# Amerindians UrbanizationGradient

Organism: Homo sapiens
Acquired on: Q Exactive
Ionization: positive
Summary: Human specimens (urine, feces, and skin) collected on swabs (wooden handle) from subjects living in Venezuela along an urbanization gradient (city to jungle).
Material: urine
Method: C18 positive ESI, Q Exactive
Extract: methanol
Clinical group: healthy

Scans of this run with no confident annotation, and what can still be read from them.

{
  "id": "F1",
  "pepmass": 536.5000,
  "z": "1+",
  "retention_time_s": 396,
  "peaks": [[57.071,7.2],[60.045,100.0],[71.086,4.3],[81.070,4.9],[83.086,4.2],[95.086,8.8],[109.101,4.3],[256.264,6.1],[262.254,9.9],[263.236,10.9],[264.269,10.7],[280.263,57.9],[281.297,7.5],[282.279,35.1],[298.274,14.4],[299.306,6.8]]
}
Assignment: By mass alone: 95.086 C7H11+, 60.045 C2H6NO+, 57.071 C4H9+. No formula scored well. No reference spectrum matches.

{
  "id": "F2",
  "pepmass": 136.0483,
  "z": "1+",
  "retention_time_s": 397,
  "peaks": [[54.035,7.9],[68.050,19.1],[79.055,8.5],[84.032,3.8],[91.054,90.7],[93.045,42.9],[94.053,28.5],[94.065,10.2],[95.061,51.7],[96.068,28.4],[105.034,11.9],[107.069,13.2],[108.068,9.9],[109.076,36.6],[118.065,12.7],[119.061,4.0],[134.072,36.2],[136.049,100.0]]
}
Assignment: Composition C4H7N3NaO+; not identified further. Another ion of the same compound would help confirm this.

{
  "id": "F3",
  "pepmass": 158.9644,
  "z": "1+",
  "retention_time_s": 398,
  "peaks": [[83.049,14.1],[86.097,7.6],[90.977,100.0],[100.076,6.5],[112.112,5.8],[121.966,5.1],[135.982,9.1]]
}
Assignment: Likely inorganic or metal-containing ion.

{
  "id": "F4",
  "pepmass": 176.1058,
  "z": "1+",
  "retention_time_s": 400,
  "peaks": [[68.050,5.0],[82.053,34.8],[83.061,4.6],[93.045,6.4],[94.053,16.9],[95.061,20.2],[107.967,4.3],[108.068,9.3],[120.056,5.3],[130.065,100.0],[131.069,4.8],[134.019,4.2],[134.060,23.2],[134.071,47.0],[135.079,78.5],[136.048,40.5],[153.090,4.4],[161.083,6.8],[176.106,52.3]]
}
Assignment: By mass alone: 130.065 C9H8N+, 68.050 C4H6N+. No formula scored well. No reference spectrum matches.

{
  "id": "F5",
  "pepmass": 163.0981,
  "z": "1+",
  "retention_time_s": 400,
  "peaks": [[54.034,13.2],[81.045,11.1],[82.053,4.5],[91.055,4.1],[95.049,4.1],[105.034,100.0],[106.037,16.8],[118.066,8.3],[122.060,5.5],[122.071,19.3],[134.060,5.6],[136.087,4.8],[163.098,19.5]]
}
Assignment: Composition C8H11N4+; not identified further. Much of the strong signal is not assigned to this ion.

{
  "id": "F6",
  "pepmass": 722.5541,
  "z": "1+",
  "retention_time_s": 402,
  "peaks": [[57.034,3.8,"C3H5O+"],[59.050,32.6,"C3H7O+"],[87.044,43.3,"C4H7O2+"],[117.091,8.5,"C6H13O2+"],[175.133,3.1,"C9H19O3+"],[722.556,100.0,"C40H77NNaO8+ precursor"]]
}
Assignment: A weak lead: HexCer 34:1;O2, C40H77NO8, [M+Na]+. Another ion of the same compound would help confirm this.

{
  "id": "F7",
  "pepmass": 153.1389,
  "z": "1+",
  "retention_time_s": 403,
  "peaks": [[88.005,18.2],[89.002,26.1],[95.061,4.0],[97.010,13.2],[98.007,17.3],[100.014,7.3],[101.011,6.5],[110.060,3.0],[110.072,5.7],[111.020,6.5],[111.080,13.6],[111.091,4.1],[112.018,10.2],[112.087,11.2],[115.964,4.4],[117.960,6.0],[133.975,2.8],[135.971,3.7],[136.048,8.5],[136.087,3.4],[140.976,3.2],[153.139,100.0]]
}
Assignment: Ion formula probably C9H17N2+. Another ion of the same compound would help confirm this. Much of the strong signal is not assigned to this ion.

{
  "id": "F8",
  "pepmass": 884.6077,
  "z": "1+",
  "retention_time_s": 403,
  "peaks": [[57.034,9.3,"C3H5O+"],[59.050,47.2,"C3H7O+"],[87.044,8.2,"C4H7O2+"],[117.091,10.1,"C6H13O2+"],[224.032,7.1],[347.096,10.6],[365.104,21.6],[689.445,8.7],[722.555,8.5,"C40H77NNaO8+"],[884.608,100.0,"C46H87NNaO13+ precursor"]]
}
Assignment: Probably Hex2Cer 34:1;O2, C46H87NO13, as [M+Na]+. This scan alone may not settle the call.
